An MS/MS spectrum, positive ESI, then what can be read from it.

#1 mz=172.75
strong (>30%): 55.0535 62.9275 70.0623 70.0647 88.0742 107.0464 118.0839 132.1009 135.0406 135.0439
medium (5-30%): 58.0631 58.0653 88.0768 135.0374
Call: Not annotated. Eluted at 29.9 min.

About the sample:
Source given for the study: Water
Preparation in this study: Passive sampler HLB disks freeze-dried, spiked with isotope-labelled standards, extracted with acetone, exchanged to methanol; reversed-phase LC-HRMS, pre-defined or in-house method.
Material: drinking water passive sampler extract
Method: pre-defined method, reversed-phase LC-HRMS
